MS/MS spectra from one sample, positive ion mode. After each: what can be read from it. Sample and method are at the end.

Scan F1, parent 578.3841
strong (>30%): 184.0741 [C5H15NO4P+]
medium (5-30%): 86.0968 [C5H12N+] 125.0003 [C2H6O4P+]
weak (<5%): 60.0813
C29H57NO8P+; most likely C29H56NO8P as [M+H]+. No structure assigned. Class: Glycerophospholipids. RT 8.4 min.

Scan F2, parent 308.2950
strong (>30%): 55.0545 [C4H7+] 57.0702 [C4H9+] 67.0544 [C5H7+] 69.0700 [C5H9+] 81.0699 [C6H9+] 83.0856 [C6H11+] 95.0857 [C7H11+] 97.1013 [C7H13+] 109.1012 [C8H13+] 123.1168 [C9H15+] 291.2682 [C20H35O+ (loss of NH3)] 308.2952 [C20H38NO+ (precursor)]
medium (5-30%): 55.0182 [C3H3O+] 71.0856 [C5H11+] 72.0444 [C3H6NO+] 98.0603 [C5H8NO+] 111.1167 [C8H15+] 121.1012
Tentatively the lipid FA 20:2 amide (C20H37NO, [M+H]+). RT 8.6 min.

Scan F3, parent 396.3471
strong (>30%): 86.0601 [C4H8NO+] 101.0599 [C5H9O2+]
medium (5-30%): 59.0494 [C3H7O+] 69.0700 [C5H9+] 100.0758 [C5H10NO+] 118.0863 [C5H12NO2+]
weak (<5%): 55.0546 67.0544 81.0699 [C6H9+] 83.0856 95.0857 [C7H11+] 97.1013 109.1013 378.3457 396.3490 [C24H46NO3+ (precursor)]
Likely the lipid FA 18:1 amide of aminocaproic acid (C24H45NO3, [M+H]+). RT 8.7 min.

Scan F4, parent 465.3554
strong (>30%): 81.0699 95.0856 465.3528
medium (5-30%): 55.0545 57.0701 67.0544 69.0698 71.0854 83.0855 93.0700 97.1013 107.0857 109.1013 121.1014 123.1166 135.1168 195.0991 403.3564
By mass alone: 135.1168 C10H15+, 123.1166 C9H15+, 109.1013 C8H13+, 107.0857 C8H11+, 97.1013 C7H13+, 95.0856 C7H11+, 93.0700 C7H9+, 83.0855 C6H11+, 81.0699 C6H9+, 71.0854 C5H11+, 69.0698 C5H9+, 67.0544 C5H7+, 57.0701 C4H9+, 55.0545 C4H7+. RT 8.9 min.

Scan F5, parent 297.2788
strong (>30%): 55.0546 [C4H7+] 57.0701 [C4H9+] 67.0543 [C5H7+] 69.0700 [C5H9+] 71.0856 [C5H11+] 81.0699 [C6H9+] 83.0855 [C6H11+] 85.1013 [C6H13+] 93.0700 [C7H9+] 95.0856 [C7H11+] 97.1013 [C7H13+] 109.1012 [C8H13+] 121.1011 135.1167 [C10H15+] 297.2791 [C19H37O2+ (precursor)]
medium (5-30%): 97.0648 [C6H9O+] 107.0855 [C8H11+] 279.2317
Tentatively the lipid FA 18:1 methyl ester (C19H36O2, [M+H]+). RT 9.0 min.

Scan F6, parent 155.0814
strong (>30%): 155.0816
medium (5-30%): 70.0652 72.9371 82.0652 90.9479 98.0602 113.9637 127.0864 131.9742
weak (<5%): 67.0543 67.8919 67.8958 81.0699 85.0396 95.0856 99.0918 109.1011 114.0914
Ion formula C7H11N2O2+; adduct and structure open. Possibly formed in the source. RT 9.1 min.

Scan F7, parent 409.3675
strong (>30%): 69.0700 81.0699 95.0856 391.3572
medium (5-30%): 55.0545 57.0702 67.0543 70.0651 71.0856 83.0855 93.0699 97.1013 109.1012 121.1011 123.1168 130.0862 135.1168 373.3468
Losses from the precursor: H2O to 391.3572, 2 H2O to 373.3468. By mass alone: 135.1168 C10H15+, 123.1168 C9H15+, 109.1012 C8H13+, 97.1013 C7H13+, 95.0856 C7H11+, 93.0699 C7H9+, 83.0855 C6H11+, 81.0699 C6H9+, 71.0856 C5H11+, 70.0651 C4H8N+, 69.0700 C5H9+, 67.0543 C5H7+, 57.0702 C4H9+, 55.0545 C4H7+. RT 9.2 min.

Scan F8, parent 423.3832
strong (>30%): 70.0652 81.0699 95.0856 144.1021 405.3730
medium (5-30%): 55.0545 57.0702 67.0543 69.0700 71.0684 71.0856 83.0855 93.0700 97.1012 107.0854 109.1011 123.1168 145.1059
Losses from the precursor: H2O to 405.3730. By mass alone: 144.1021 C7H14NO2+, 123.1168 C9H15+, 109.1011 C8H13+, 107.0854 C8H11+, 97.1012 C7H13+, 95.0856 C7H11+, 93.0700 C7H9+, 83.0855 C6H11+, 81.0699 C6H9+, 71.0856 C5H11+, 70.0652 C4H8N+, 69.0700 C5H9+, 67.0543 C5H7+, 57.0702 C4H9+, 55.0545 C4H7+. RT 9.5 min.

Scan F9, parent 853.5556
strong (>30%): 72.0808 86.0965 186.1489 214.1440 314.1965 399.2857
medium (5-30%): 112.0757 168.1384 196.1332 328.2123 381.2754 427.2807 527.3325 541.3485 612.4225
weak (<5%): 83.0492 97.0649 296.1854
By mass alone: 86.0965 C5H12N+, 72.0808 C4H10N+. RT 9.7 min.

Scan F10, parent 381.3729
strong (>30%): 55.0545 [C4H7+] 57.0702 [C4H9+] 67.0544 [C5H7+] 69.0700 [C5H9+] 71.0856 [C5H11+] 81.0699 [C6H9+] 83.0855 [C6H11+] 95.0856 [C7H11+] 97.1013 [C7H13+] 109.1011 [C8H13+] 111.1168 [C8H15+] 123.1167 [C9H15+] 381.3731 [C25H49O2+ (precursor)]
medium (5-30%): 85.0648 [C5H9O+] 85.1012 [C6H13+] 93.0700 [C7H9+] 135.1169 [C10H15+] 137.1325 [C10H17+]
C25H49O2+; most likely C25H48O2 as [M+H]+. No structure assigned. RT 9.7 min.

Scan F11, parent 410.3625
strong (>30%): 70.0652 [C4H8N+] 144.1021 [C7H14NO2+]
medium (5-30%): 138.0219 156.0328
weak (<5%): 55.0545 57.0702 [C4H9+] 67.0545 69.0701 71.0856 81.0699 [C6H9+] 83.0856 95.0856 [C7H11+] 97.1015 109.1010 410.3657 [C25H48NO3+ (precursor)]
Best ion formula, uncertain: C25H48NO3+. RT 9.7 min.

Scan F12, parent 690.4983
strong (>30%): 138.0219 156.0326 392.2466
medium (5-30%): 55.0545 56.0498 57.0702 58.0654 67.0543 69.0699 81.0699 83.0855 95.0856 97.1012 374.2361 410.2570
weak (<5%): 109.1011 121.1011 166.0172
By mass alone: 97.1012 C7H13+, 95.0856 C7H11+, 83.0855 C6H11+, 81.0699 C6H9+, 69.0699 C5H9+, 67.0543 C5H7+, 58.0654 C3H8N+, 57.0702 C4H9+, 56.0498 C3H6N+, 55.0545 C4H7+. Formula candidates: C37H72NO8S+, score 0.08. RT 9.8 min.

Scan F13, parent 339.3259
strong (>30%): 55.0545 [C4H7+] 57.0702 [C4H9+] 67.0543 [C5H7+] 69.0700 [C5H9+] 71.0856 [C5H11+] 81.0699 [C6H9+] 83.0855 [C6H11+] 85.1012 [C6H13+] 95.0856 [C7H11+] 97.1012 [C7H13+] 109.1012 [C8H13+] 121.1012
medium (5-30%): 71.0492 [C4H7O+] 93.0701 [C7H9+] 107.0856 [C8H11+] 111.1168 [C8H15+] 135.1167 [C10H15+] 149.1326 [C11H17+]
Tentatively 8-hydroxydocosanoic acid, CCCCCCCCCCCCCCC(O)CCCCCCC(=O)O or a related isomer (C22H44O3, [M+H-H2O]+). Class: Fatty Acyls. RT 9.9 min.

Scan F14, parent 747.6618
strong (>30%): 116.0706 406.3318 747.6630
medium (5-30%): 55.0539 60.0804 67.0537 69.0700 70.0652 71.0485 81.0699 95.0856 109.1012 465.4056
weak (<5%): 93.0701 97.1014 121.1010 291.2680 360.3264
By mass alone: 116.0706 C5H10NO2+, 109.1012 C8H13+, 97.1014 C7H13+, 95.0856 C7H11+, 93.0701 C7H9+, 81.0699 C6H9+, 70.0652 C4H8N+, 69.0700 C5H9+, 67.0537 C5H7+, 60.0804 C3H10N+, 55.0539 C4H7+. Formula candidates: C46H87N2O5+, score 0.30. RT 9.9 min.

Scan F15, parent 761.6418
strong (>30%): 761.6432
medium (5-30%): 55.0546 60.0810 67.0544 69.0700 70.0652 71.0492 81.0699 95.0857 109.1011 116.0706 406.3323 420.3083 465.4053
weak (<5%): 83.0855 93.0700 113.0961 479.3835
By mass alone: 116.0706 C5H10NO2+, 109.1011 C8H13+, 95.0857 C7H11+, 93.0700 C7H9+, 83.0855 C6H11+, 81.0699 C6H9+, 71.0492 C4H7O+, 70.0652 C4H8N+, 69.0700 C5H9+, 67.0544 C5H7+, 60.0810 C3H10N+, 55.0546 C4H7+. RT 11.0 min.

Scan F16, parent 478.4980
strong (>30%): 478.4982 [C32H64NO+ (precursor)]
medium (5-30%): 57.0702 [C4H9+] 71.0856 [C5H11+] 200.2372 [C13H30N+]
weak (<5%): 55.0545 [C4H7+] 58.0290 [C2H4NO+] 69.0699 [C5H9+] 83.0856 [C6H11+] 85.1012 [C6H13+] 95.0858 [C7H11+] 268.2632 [C17H34NO+] 282.2792 [C18H36NO+] 296.2957 [C19H38NO+] 310.3112 [C20H40NO+] 338.3419 [C22H44NO+] 352.3581 [C23H46NO+] 366.3726 [C24H48NO+] 380.3883 [C25H50NO+ (loss of C7H14)]
Tentatively N-[(Z)-octadec-9-enyl]tetradecanamide, CCCCCCCCC=CCCCCCCCCNC(=O)CCCCCCCCCCCCC or a related isomer (C32H63NO, [M+H]+). Class: Fatty Acyls. RT 11.1 min.

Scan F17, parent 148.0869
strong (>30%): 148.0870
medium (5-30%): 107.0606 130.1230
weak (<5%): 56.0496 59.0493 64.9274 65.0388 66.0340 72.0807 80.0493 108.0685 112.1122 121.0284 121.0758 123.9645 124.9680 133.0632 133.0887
Ion formula C8H10N3+; adduct and structure open. RT 11.3 min.

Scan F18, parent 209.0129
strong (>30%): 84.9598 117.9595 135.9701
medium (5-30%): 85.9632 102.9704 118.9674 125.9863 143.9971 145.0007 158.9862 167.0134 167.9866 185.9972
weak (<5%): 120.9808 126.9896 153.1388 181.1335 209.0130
Likely inorganic or metal-containing ion. RT 11.7 min.

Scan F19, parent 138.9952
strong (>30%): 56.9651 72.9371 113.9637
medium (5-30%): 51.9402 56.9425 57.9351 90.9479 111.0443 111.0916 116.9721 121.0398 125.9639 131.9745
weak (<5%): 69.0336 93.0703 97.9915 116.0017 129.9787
Likely inorganic or metal-containing ion. RT 12.0 min.

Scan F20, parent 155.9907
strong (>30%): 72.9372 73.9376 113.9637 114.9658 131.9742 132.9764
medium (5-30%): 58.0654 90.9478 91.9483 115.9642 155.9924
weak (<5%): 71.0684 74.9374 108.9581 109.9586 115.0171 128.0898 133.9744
Likely inorganic or metal-containing ion. RT 12.0 min.

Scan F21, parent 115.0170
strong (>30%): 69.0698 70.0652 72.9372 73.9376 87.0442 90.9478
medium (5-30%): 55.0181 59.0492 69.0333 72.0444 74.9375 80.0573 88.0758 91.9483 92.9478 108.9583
No annotation. RT 12.1 min.

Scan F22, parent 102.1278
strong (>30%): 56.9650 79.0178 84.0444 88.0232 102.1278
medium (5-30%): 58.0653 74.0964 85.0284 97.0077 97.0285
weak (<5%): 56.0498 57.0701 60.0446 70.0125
C6H16N+; most likely C6H15N as [M+H]+. No structure assigned. Much of the strong signal is not assigned to this ion. RT 13.8 min.

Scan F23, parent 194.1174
strong (>30%): 135.0439 [C8H7O2+ (loss of C3H9N)] 194.1174 [C11H16NO2+ (precursor)]
medium (5-30%): 58.0654 [C3H8N+] 107.0490 [C7H7O+ (loss of C4H9NO)] 138.0658 170.9727
weak (<5%): 56.9649 82.9331 91.0544 111.9682 118.9541 120.0804 141.9702 149.0121 149.0601 176.0684 176.1068 177.0551
Tentatively (4-carboxyphenyl)methyl-trimethylazanium, C[N+](C)(C)Cc1ccc(C(=O)O)cc1 or a related isomer (C11H16NO2, [M]+). RT 13.9 min.
Ranked candidates for C11H16NO2 [M]+: (4-carboxyphenyl)methyl-trimethylazanium, C[N+](C)(C)Cc1ccc(C(=O)O)cc1 (33%) | (3-carboxyphenyl)methyl-trimethylazanium, C[N+](C)(C)Cc1cccc(C(=O)O)c1 (6%) | something else (61%)

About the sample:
Source given for the study: community of bacterial strains
Instrument: Q Exactive Plus
Study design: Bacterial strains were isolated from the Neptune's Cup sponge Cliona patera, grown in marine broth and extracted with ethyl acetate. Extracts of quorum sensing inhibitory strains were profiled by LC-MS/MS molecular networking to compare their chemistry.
Run details: method: Q Exactive Plus, C18, positive mode; material: bacterial culture ethyl acetate extract; medium: marine broth; extract: ethyl acetate; setting: sponge outer cup
Data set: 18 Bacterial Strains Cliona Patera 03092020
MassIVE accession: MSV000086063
